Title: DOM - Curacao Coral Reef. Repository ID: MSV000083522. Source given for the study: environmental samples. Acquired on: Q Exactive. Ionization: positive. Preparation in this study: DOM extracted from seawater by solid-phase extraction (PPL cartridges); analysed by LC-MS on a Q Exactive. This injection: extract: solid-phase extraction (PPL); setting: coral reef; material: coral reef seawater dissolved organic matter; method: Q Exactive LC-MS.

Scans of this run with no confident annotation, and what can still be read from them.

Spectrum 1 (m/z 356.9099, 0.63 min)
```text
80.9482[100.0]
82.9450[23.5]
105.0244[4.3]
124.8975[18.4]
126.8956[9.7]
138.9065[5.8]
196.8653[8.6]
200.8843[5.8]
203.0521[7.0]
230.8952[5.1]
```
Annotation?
Reads as inorganic or metal-containing ion.

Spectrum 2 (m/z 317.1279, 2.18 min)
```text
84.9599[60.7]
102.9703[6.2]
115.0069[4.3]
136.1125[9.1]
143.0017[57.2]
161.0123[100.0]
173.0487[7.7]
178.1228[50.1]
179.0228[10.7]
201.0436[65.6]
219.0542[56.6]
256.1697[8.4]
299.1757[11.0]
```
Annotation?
Probably not a sample metabolite as such: calcium adduct ion, CaC13H25O6+.

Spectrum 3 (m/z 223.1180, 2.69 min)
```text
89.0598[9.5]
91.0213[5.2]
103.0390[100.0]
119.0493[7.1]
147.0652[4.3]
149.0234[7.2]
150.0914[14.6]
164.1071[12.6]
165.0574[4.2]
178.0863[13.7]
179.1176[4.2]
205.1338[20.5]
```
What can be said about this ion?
Ion C9H19O6+, likely [M+H]+ of C9H18O6; structure open. A better scan would help confirm this.
Fragment ions: 147.0652 C6H11O4+ | 119.0493 C8H7O+ | 103.0390 C4H7O3+ | 89.0598 C4H9O2+

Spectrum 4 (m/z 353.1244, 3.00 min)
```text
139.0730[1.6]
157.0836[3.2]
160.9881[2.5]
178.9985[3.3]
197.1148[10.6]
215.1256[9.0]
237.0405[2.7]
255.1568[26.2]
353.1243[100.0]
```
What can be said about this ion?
Ion C12H26NaO8S+, likely [M+Na]+ of C12H26O8S; structure open.
Fragment ions: 353.1243 C12H26NaO8S+ precursor | 255.1568 C12H24NaO4+ | 237.0405 C6H14NaO6S+ | 215.1256 C9H20NaO4+ | 197.1148 C9H18NaO3+ | 160.9881 C3H6NaO4S+ | 157.0836 C6H14NaO3+ | 139.0730 C6H12NaO2+

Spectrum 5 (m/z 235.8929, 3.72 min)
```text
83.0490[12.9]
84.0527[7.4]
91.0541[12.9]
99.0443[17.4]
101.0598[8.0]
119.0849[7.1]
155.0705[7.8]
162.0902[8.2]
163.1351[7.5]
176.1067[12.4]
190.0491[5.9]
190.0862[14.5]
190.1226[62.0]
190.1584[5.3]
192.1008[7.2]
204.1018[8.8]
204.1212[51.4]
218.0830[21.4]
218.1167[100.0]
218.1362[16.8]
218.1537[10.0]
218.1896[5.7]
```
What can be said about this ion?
Unassigned.

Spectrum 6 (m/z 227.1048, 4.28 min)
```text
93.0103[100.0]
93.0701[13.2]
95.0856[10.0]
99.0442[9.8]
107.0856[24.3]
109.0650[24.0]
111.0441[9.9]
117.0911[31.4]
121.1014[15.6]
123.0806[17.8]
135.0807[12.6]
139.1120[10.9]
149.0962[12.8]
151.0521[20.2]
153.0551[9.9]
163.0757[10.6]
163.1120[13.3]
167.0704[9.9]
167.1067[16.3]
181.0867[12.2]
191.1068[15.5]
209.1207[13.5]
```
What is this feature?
Small ions: 163.1120 C11H15O+, 153.0551 C8H9O3+, 149.0962 C10H13O+, 139.1120 C9H15O+, 135.0807 C9H11O+, 123.0806 C8H11O+, 121.1014 C9H13+, 117.0911 C6H13O2+, 111.0441 C6H7O2+, 109.0650 C7H9O+, 107.0856 C8H11+, 99.0442 C5H7O2+, 95.0856 C7H11+, 93.0701 C7H9+. Ranked ion formulas (unconfirmed): C8H20O5P+ 0.15.

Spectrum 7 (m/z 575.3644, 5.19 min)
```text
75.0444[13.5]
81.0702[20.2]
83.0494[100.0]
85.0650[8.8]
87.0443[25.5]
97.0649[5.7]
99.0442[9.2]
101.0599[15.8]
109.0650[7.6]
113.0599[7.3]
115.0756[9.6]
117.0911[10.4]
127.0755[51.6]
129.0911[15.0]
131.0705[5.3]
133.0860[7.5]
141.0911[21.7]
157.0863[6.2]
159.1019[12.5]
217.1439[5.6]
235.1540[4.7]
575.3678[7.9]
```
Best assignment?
Best ion formula, uncertain: C26H55O13+. This ion alone may not settle the call.
Fragment ions: 575.3678 C26H55O13+ precursor | 235.1540 C11H23O5+ | 217.1439 C11H21O4+ | 159.1019 C8H15O3+ | 157.0863 C8H13O3+ | 141.0911 C8H13O2+ | 133.0860 C6H13O3+ | 131.0705 C6H11O3+ | 129.0911 C7H13O2+ | 127.0755 C7H11O2+ | 117.0911 C6H13O2+ | 115.0756 C6H11O2+ | 113.0599 C6H9O2+ | 109.0650 C7H9O+ | 101.0599 C5H9O2+ | 99.0442 C5H7O2+ | 97.0649 C6H9O+ | 87.0443 C4H7O2+ | 85.0650 C5H9O+ | 83.0494 C5H7O+ | 81.0702 C6H9+ | 75.0444 C3H7O2+

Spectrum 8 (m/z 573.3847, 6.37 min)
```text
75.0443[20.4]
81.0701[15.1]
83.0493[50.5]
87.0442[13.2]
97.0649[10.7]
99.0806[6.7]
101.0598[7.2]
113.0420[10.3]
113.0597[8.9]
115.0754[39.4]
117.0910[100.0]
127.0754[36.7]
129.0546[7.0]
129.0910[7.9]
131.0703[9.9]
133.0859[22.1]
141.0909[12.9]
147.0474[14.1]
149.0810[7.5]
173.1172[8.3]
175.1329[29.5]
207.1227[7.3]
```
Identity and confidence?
Best ion formula, uncertain: C27H57O12+. This ion alone may not settle the call.
Fragment ions: 207.1227 C9H19O5+ | 175.1329 C9H19O3+ | 173.1172 C9H17O3+ | 149.0810 C6H13O4+ | 141.0909 C8H13O2+ | 133.0859 C6H13O3+ | 131.0703 C6H11O3+ | 129.0910 C7H13O2+ | 129.0546 C6H9O3+ | 127.0754 C7H11O2+ | 117.0910 C6H13O2+ | 115.0754 C6H11O2+ | 113.0597 C6H9O2+ | 101.0598 C5H9O2+ | 99.0806 C6H11O+ | 97.0649 C6H9O+ | 87.0442 C4H7O2+ | 83.0493 C5H7O+ | 81.0701 C6H9+ | 75.0443 C3H7O2+

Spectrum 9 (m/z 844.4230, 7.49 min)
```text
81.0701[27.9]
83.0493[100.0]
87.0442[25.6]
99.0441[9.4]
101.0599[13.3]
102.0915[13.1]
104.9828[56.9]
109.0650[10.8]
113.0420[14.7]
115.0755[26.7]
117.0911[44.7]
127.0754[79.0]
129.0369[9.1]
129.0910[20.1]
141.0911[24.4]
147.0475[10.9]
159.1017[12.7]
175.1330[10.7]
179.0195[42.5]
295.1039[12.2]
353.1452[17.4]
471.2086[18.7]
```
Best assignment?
Small ions: 159.1017 C8H15O3+, 141.0911 C8H13O2+, 129.0910 C7H13O2+, 127.0754 C7H11O2+, 117.0911 C6H13O2+, 115.0755 C6H11O2+, 109.0650 C7H9O+, 102.0915 C5H12NO+, 101.0599 C5H9O2+, 99.0441 C5H7O2+, 87.0442 C4H7O2+, 83.0493 C5H7O+, 81.0701 C6H9+.

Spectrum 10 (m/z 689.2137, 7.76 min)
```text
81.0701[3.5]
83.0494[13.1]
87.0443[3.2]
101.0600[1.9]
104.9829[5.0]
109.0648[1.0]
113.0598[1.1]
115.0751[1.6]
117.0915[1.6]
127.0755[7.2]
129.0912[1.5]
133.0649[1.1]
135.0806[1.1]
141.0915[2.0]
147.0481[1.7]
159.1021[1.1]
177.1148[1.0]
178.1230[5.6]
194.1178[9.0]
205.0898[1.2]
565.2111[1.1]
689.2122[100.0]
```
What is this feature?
Small ions: 159.1021 C8H15O3+, 141.0915 C8H13O2+, 135.0806 C9H11O+, 129.0912 C7H13O2+, 127.0755 C7H11O2+, 117.0915 C6H13O2+, 115.0751 C6H11O2+, 113.0598 C6H9O2+, 109.0648 C7H9O+, 101.0600 C5H9O2+, 87.0443 C4H7O2+, 83.0494 C5H7O+, 81.0701 C6H9+.

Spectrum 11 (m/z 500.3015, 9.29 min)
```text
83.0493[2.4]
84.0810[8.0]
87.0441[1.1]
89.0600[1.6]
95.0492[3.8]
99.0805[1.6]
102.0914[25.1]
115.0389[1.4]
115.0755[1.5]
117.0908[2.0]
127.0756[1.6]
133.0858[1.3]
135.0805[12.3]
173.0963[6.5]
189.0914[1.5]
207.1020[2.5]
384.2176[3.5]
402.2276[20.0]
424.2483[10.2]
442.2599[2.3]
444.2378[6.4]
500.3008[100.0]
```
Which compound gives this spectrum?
Best ion formula, uncertain: C29H42NO6+.
Fragment ions: 500.3008 C29H42NO6+ precursor | 444.2378 C25H34NO6+ | 442.2599 C26H36NO5+ | 424.2483 C26H34NO4+ | 402.2276 C23H32NO5+ | 384.2176 C23H30NO4+ | 207.1020 C12H15O3+ | 189.0914 C12H13O2+ | 173.0963 C12H13O+ | 135.0805 C9H11O+ | 127.0756 C7H11O2+ | 117.0908 C6H13O2+ | 115.0755 C6H11O2+ | 115.0389 C5H7O3+ | 102.0914 C5H12NO+ | 99.0805 C6H11O+ | 95.0492 C6H7O+ | 87.0441 C4H7O2+ | 84.0810 C5H10N+ | 83.0493 C5H7O+

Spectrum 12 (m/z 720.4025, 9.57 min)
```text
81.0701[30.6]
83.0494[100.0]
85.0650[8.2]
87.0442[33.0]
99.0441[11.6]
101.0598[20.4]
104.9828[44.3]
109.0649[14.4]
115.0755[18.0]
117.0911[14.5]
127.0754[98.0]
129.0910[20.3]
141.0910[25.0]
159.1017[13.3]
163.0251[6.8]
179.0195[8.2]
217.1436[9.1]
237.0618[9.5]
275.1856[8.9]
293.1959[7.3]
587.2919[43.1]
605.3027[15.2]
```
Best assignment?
Small ions: 159.1017 C8H15O3+, 141.0910 C8H13O2+, 129.0910 C7H13O2+, 127.0754 C7H11O2+, 117.0911 C6H13O2+, 115.0755 C6H11O2+, 109.0649 C7H9O+, 101.0598 C5H9O2+, 99.0441 C5H7O2+, 87.0442 C4H7O2+, 85.0650 C5H9O+, 83.0494 C5H7O+, 81.0701 C6H9+.

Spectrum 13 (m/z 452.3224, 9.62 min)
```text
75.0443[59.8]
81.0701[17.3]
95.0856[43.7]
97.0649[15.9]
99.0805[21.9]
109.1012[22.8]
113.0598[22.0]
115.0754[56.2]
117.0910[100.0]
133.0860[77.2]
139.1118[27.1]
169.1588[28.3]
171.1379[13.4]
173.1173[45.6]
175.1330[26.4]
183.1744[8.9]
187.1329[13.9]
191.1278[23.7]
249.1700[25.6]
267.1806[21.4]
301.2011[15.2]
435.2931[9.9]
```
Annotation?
Ion C22H46NO8+, likely [M+NH4]+ of C22H42O8; structure open.
Fragment ions: 267.1806 C12H27O6+ | 249.1700 C12H25O5+ | 191.1278 C9H19O4+ | 187.1329 C10H19O3+ | 183.1744 C12H23O+ | 175.1330 C9H19O3+ | 173.1173 C9H17O3+ | 171.1379 C10H19O2+ | 169.1588 C11H21O+ | 139.1118 C9H15O+ | 133.0860 C6H13O3+ | 117.0910 C6H13O2+ | 115.0754 C6H11O2+ | 113.0598 C6H9O2+ | 109.1012 C8H13+ | 99.0805 C6H11O+ | 97.0649 C6H9O+ | 95.0856 C7H11+ | 81.0701 C6H9+ | 75.0443 C3H7O2+

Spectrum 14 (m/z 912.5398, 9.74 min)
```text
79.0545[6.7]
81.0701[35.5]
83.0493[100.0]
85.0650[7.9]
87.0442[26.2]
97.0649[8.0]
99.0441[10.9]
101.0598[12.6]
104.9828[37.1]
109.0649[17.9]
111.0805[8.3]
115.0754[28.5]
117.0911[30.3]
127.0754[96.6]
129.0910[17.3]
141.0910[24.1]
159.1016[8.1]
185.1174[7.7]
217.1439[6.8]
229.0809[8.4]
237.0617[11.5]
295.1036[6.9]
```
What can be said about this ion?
Small ions: 159.1016 C8H15O3+, 141.0910 C8H13O2+, 129.0910 C7H13O2+, 127.0754 C7H11O2+, 117.0911 C6H13O2+, 115.0754 C6H11O2+, 111.0805 C7H11O+, 109.0649 C7H9O+, 101.0598 C5H9O2+, 99.0441 C5H7O2+, 97.0649 C6H9O+, 87.0442 C4H7O2+, 85.0650 C5H9O+, 83.0493 C5H7O+, 81.0701 C6H9+, 79.0545 C6H7+.

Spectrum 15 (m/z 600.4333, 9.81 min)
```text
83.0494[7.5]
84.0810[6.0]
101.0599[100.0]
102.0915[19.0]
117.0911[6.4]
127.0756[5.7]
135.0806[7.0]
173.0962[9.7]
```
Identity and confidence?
Small ions: 135.0806 C9H11O+, 127.0756 C7H11O2+, 117.0911 C6H13O2+, 102.0915 C5H12NO+, 101.0599 C5H9O2+, 84.0810 C5H10N+, 83.0494 C5H7O+. Ranked ion formulas (unconfirmed): C29H62NO11+ 0.42.

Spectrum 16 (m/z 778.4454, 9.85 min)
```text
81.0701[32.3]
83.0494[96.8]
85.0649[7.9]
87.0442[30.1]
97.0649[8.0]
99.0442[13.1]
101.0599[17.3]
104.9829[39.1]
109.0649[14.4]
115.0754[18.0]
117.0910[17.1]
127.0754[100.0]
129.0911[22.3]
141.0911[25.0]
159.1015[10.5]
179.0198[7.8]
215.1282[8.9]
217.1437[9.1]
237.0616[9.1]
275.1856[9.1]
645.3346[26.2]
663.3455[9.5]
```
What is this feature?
Small ions: 159.1015 C8H15O3+, 141.0911 C8H13O2+, 129.0911 C7H13O2+, 127.0754 C7H11O2+, 117.0910 C6H13O2+, 115.0754 C6H11O2+, 109.0649 C7H9O+, 101.0599 C5H9O2+, 99.0442 C5H7O2+, 97.0649 C6H9O+, 87.0442 C4H7O2+, 85.0649 C5H9O+, 83.0494 C5H7O+, 81.0701 C6H9+.

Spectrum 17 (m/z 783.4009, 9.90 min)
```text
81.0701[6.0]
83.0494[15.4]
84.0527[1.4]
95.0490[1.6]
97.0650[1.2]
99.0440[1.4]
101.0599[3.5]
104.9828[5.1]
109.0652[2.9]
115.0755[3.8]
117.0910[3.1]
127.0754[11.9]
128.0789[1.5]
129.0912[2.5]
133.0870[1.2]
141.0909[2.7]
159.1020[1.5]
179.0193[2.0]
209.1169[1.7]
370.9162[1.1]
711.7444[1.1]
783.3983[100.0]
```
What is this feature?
Small ions: 159.1020 C8H15O3+, 141.0909 C8H13O2+, 129.0912 C7H13O2+, 127.0754 C7H11O2+, 117.0910 C6H13O2+, 115.0755 C6H11O2+, 109.0652 C7H9O+, 101.0599 C5H9O2+, 99.0440 C5H7O2+, 97.0650 C6H9O+, 95.0490 C6H7O+, 83.0494 C5H7O+, 81.0701 C6H9+.

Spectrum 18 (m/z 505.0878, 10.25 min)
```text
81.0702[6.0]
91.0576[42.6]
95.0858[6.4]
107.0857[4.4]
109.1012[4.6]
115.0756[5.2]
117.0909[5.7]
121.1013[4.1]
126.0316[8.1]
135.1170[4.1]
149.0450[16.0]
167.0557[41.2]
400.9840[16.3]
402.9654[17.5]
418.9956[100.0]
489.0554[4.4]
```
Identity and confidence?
Small ions: 117.0909 C6H13O2+, 115.0756 C6H11O2+, 95.0858 C7H11+, 81.0702 C6H9+.

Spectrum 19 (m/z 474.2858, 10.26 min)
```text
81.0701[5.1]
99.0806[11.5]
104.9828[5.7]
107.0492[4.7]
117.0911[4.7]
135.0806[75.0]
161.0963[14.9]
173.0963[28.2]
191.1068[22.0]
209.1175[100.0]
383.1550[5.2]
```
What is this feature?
Ion C27H40NO6+, likely [M+NH4]+ of C27H36O6; structure open. Likely class: Benzene and substituted derivatives.
Fragment ions: 209.1175 C12H17O3+ | 191.1068 C12H15O2+ | 173.0963 C12H13O+ | 161.0963 C11H13O+ | 135.0806 C9H11O+ | 117.0911 C6H13O2+ | 107.0492 C7H7O+ | 104.9828 C2HO5+ | 99.0806 C6H11O+ | 81.0701 C6H9+

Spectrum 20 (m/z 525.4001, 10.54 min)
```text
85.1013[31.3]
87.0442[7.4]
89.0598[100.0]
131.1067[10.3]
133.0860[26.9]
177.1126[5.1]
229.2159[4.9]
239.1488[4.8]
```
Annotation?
[M+H]+ of C27H56O9; a weak lead is CCCCCCCCCCCOCCOCCOCCOCCOCCOCCOCCOCCO or something close to it. Likely class: Organooxygen compounds.
Structure candidates for C27H56O9 [M+H]+, most likely first: CCCCCCCCCCCOCCOCCOCCOCCOCCOCCOCCOCCO (0.53) | something else (0.47)
Fragment ions: 239.1488 C10H23O6+ | 229.2159 C14H29O2+ | 177.1126 C8H17O4+ | 133.0860 C6H13O3+ | 131.1067 C7H15O2+ | 89.0598 C4H9O2+ | 87.0442 C4H7O2+ | 85.1013 C6H13+

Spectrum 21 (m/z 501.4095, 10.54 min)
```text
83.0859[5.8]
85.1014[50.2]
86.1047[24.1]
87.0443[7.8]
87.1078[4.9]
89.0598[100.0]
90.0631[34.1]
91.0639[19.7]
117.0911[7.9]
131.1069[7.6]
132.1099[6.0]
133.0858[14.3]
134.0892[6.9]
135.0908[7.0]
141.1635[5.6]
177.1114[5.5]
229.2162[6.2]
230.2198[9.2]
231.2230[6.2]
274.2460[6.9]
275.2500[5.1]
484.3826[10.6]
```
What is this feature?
Mass differences fit NH3 to 484.3826. Small ions: 141.1635 C10H21+, 133.0858 C6H13O3+, 131.1069 C7H15O2+, 117.0911 C6H13O2+, 89.0598 C4H9O2+, 87.0443 C4H7O2+, 85.1014 C6H13+, 83.0859 C6H11+. Possible markers: 89.0598 (polyethylene glycol unit).

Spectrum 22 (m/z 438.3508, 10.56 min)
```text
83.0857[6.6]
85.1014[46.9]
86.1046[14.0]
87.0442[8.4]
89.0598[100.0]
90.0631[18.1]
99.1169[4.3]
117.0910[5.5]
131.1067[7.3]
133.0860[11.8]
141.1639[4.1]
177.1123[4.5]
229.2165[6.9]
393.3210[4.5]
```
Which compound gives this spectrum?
Best ion formula, uncertain: C23H49O7+. The selected precursor is its M+1 isotope peak.
